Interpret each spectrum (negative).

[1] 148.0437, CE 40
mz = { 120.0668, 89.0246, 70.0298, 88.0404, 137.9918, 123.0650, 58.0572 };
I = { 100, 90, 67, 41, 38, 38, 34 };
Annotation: Best ion formula, uncertain: C5H10NO2S-. Much of the strong signal is not assigned to this ion. Elutes at 23.6 min.

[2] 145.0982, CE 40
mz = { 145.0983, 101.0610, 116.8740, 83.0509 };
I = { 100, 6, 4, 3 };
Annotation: Likely formula C6H14N2O2 ([M-H]-, ion C6H13N2O2-). Elutes at 24.4 min.
Fragment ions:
  145.0983: C6H13N2O2- precursor
  101.0610: C5H9O2- (CH4N2 lost)
  83.0509: C5H7O- (CH6N2O lost)

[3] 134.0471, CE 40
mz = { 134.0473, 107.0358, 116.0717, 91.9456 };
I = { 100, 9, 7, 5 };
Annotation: The ion is C5H4N5-. Elutes at 24.5 min.

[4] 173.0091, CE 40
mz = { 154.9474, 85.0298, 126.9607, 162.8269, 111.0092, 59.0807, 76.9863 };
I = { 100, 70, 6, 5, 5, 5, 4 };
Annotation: The ion is C6H5O6-. This scan alone may not settle the call. Much of the strong signal is not assigned to this ion. Elutes at 24.1 min.

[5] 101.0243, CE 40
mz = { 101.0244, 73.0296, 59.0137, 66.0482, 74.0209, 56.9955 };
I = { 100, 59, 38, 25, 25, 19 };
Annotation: Likely formula C4H6O3 ([M-H]-, ion C4H5O3-). Elutes at 23.9 min.
Fragment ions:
  101.0244: C4H5O3- precursor
  73.0296: C3H5O2- (CO lost)
  59.0137: C2H3O2- (C2H2O lost)
Possible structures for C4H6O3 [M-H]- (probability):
  C=C(O)C(=O)CO (in silico), p=0.10
  2,3-dihydroxybut-3-enal, C=C(O)C(O)C=O, p=0.07
  4-hydroxy-3-oxobutanal, O=CCC(=O)CO, p=0.04
  something else, p=0.79

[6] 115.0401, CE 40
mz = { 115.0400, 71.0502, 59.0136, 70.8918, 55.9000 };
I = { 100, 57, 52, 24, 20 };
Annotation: Likely formula C5H8O3 ([M-H]-, ion C5H7O3-). Elutes at 24.2 min.
Fragment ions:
  115.0400: C5H7O3- precursor
  71.0502: C4H7O- (CO2 lost)
  59.0136: C2H3O2- (C3H4O lost)
Possible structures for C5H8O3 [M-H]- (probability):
  4-hydroxypent-2-enoic acid, CC(O)C=CC(=O)O, p=0.26
  5-oxopentanoate, O=CCCCC(=O)O, p=0.13
  3-hydroxypent-2-enoic acid, CCC(O)=CC(=O)O, p=0.09
  alpha-Ketoisovaleric acid, CC(C)C(=O)C(=O)O, p=0.04
  something else, p=0.48

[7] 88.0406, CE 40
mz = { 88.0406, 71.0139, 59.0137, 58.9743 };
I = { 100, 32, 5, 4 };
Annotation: Likely formula C3H7NO2 ([M-H]-, ion C3H6NO2-). Elutes at 23.5 min.
Fragment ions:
  88.0406: C3H6NO2- precursor
  71.0139: C3H3O2- (NH3 lost)
  59.0137: C2H3O2- (CH3N lost)
Possible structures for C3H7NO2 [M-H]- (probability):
  Alanine, CC(N)C(=O)O, p=0.30
  beta-Alanine, NCCC(=O)O, p=0.04
  something else, p=0.66

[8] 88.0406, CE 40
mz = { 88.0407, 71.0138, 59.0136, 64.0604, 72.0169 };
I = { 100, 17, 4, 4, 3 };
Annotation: Likely formula C3H7NO2 ([M-H]-, ion C3H6NO2-). Elutes at 24.5 min.
Fragment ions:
  88.0407: C3H6NO2- precursor
  71.0138: C3H3O2- (NH3 lost)
  59.0136: C2H3O2- (CH3N lost)
Possible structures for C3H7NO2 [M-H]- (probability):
  beta-Alanine, NCCC(=O)O, p=0.48
  something else, p=0.52

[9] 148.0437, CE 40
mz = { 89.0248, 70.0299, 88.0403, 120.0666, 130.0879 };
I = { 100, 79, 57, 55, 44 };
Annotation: Best ion formula, uncertain: C5H10NO2S-. This scan alone may not settle the call. Much of the strong signal is not assigned to this ion. Elutes at 24.6 min.

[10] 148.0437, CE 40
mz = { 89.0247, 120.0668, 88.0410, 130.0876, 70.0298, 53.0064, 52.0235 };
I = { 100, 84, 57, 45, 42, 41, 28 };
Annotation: Best ion formula, uncertain: C5H10NO2S-. This scan alone may not settle the call. Much of the strong signal is not assigned to this ion. Elutes at 24.0 min.

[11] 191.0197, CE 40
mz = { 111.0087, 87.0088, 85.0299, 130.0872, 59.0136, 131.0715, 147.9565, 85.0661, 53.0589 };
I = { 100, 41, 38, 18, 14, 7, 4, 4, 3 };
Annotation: Likely Citric acid, O=C(O)CC(O)(CC(=O)O)C(=O)O (C6H8O7, [M-H]-). Elutes at 24.3 min.
Fragment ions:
  111.0087: C5H3O3- (CH4O4 lost)
  87.0088: C3H3O3-
  85.0299: C4H5O2-
  59.0136: C2H3O2- acetate or sugar cross-ring ion
Possible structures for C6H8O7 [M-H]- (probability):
  Citric acid, O=C(O)CC(O)(CC(=O)O)C(=O)O, p=0.79
  something else, p=0.21

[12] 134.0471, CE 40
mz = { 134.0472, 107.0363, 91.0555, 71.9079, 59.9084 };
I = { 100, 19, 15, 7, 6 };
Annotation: The ion is C5H4N5-. Elutes at 23.9 min.

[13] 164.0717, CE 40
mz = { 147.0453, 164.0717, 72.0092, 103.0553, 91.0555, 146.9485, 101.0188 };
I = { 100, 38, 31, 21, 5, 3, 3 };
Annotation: Likely Phenylalanine, NC(Cc1ccccc1)C(=O)O (C9H11NO2, [M-H]-). Class: Carboxylic acids and derivatives. Elutes at 24.6 min.
Fragment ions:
  164.0717: C9H10NO2- precursor
  147.0453: C9H7O2- (NH3 lost)
  103.0553: C8H7- (CH3NO2 lost)
  91.0555: C7H7- from *Cc1ccccc1
  72.0092: C2H2NO2- (C7H8 lost)
Possible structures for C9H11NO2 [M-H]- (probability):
  Phenylalanine, NC(Cc1ccccc1)C(=O)O, p=0.74
  something else, p=0.26

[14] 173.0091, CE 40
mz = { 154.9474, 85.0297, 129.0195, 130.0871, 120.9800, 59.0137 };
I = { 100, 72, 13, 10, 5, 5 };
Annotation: Likely Aconitic acid, O=C(O)C=C(CC(=O)O)C(=O)O (C6H6O6, [M-H]-). Much of the strong signal is not assigned to this ion. The spectrum may be mixed. Elutes at 23.5 min.

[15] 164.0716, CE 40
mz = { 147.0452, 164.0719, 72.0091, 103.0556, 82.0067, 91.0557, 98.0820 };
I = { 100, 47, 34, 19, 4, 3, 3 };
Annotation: Likely Phenylalanine, NC(Cc1ccccc1)C(=O)O (C9H11NO2, [M-H]-). Class: Carboxylic acids and derivatives. Elutes at 23.7 min.
Fragment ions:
  164.0719: C9H10NO2- precursor
  147.0452: C9H7O2- (NH3 lost)
  103.0556: C8H7- (CH3NO2 lost)
  72.0091: C2H2NO2- (C7H8 lost)
Possible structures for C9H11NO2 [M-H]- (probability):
  Phenylalanine, NC(Cc1ccccc1)C(=O)O, p=0.74
  something else, p=0.26

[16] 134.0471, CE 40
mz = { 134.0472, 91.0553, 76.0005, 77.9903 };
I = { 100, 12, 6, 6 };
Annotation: Best ion formula, uncertain: C5H4N5-. Elutes at 24.3 min.

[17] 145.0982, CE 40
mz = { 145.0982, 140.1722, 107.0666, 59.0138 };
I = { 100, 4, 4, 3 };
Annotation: Best ion formula, uncertain: C6H13N2O2-. Elutes at 24.6 min.

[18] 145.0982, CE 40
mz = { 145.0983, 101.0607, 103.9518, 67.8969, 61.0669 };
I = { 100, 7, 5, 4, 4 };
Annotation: Likely formula C6H14N2O2 ([M-H]-, ion C6H13N2O2-). Elutes at 24.0 min.
Fragment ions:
  145.0983: C6H13N2O2- precursor
  101.0607: C5H9O2- (CH4N2 lost)
  61.0669: C3H9O- (C3H4N2O lost)

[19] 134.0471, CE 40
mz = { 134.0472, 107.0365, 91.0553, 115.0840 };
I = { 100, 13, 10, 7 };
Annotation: The ion is C5H4N5-. Elutes at 23.7 min.

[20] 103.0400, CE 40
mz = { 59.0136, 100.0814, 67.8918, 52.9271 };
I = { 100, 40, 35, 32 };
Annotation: The ion is C4H7O3-. Much of the strong signal is not assigned to this ion. Elutes at 24.1 min.

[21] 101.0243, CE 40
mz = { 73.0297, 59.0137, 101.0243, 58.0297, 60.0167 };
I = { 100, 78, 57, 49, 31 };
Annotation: Likely formula C4H6O3 ([M-H]-, ion C4H5O3-). Elutes at 24.4 min.
Fragment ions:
  101.0243: C4H5O3- precursor
  73.0297: C3H5O2- (CO lost)
  59.0137: C2H3O2- (C2H2O lost)
Possible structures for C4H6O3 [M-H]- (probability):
  Acetic anhydride, CC(=O)OC(C)=O, p=0.07
  2-methylprop-2-eneperoxoic acid, C=C(C)C(=O)OO, p=0.05
  something else, p=0.88

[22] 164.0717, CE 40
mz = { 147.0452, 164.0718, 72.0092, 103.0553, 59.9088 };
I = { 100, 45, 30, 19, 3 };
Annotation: Likely Phenylalanine, NC(Cc1ccccc1)C(=O)O (C9H11NO2, [M-H]-). Elutes at 24.0 min.
Fragment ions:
  164.0718: C9H10NO2- precursor
  147.0452: C9H7O2- (NH3 lost)
  103.0553: C8H7- (CH3NO2 lost)
  72.0092: C2H2NO2- (C7H8 lost)
Possible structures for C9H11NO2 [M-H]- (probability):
  Phenylalanine, NC(Cc1ccccc1)C(=O)O, p=0.74
  something else, p=0.26

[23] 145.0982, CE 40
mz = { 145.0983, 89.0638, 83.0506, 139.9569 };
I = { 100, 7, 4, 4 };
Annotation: Likely formula C6H14N2O2 ([M-H]-, ion C6H13N2O2-). Elutes at 23.4 min.

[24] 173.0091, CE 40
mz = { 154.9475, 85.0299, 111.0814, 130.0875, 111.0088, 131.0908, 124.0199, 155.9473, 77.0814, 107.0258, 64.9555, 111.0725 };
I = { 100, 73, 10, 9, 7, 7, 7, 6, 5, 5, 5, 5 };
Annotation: The ion is C6H5O6-. This scan alone may not settle the call. Much of the strong signal is not assigned to this ion. The spectrum may be mixed. Elutes at 23.9 min.

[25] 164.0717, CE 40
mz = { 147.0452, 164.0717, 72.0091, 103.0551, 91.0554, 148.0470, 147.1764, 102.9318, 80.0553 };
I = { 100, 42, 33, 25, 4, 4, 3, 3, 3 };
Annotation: Likely Phenylalanine, NC(Cc1ccccc1)C(=O)O (C9H11NO2, [M-H]-). Class: Carboxylic acids and derivatives. Elutes at 24.2 min.
Fragment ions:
  164.0717: C9H10NO2- precursor
  147.0452: C9H7O2- (NH3 lost)
  103.0551: C8H7- (CH3NO2 lost)
  72.0091: C2H2NO2- (C7H8 lost)
Possible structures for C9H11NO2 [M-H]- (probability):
  Phenylalanine, NC(Cc1ccccc1)C(=O)O, p=0.74
  something else, p=0.26

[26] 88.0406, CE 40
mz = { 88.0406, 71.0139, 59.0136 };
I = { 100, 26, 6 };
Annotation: [M-H]- of C3H7NO2; a weak lead is Alanine, CC(N)C(=O)O or something close to it. Elutes at 23.6 min.
Fragment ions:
  88.0406: C3H6NO2- precursor
  71.0139: C3H3O2- (NH3 lost)
  59.0136: C2H3O2- (CH3N lost)
Possible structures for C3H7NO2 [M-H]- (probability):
  Alanine, CC(N)C(=O)O, p=0.41
  beta-Alanine, NCCC(=O)O, p=0.06
  something else, p=0.53

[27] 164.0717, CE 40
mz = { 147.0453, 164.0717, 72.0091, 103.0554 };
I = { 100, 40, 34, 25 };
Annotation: Likely Phenylalanine, NC(Cc1ccccc1)C(=O)O (C9H11NO2, [M-H]-). Elutes at 23.5 min.
Fragment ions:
  164.0717: C9H10NO2- precursor
  147.0453: C9H7O2- (NH3 lost)
  103.0554: C8H7- (CH3NO2 lost)
  72.0091: C2H2NO2- (C7H8 lost)
Possible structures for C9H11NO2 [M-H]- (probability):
  Phenylalanine, NC(Cc1ccccc1)C(=O)O, p=0.74
  something else, p=0.26

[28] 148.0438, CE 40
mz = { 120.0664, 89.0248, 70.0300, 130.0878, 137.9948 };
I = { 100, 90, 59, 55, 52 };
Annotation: Best ion formula, uncertain: C5H10NO2S-. This scan alone may not settle the call. Much of the strong signal is not assigned to this ion. Elutes at 24.2 min.

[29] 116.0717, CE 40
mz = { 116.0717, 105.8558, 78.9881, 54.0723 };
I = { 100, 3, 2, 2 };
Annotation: Best ion formula, uncertain: C5H10NO2-. Elutes at 24.2 min.

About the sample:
Species: Mus musculus
Mass spectrometer: Thermo Q Exactive Orbitrap
Preparation in this study: T cells washed with saline, extracted in 80% methanol with three freeze-thaw cycles, overnight at -20 C; supernatant analysed by HILIC (XBridge Amide) LC-MS/MS on Q Exactive Orbitrap, polarity switching.
Extract: 80% methanol
Material: T cells
Run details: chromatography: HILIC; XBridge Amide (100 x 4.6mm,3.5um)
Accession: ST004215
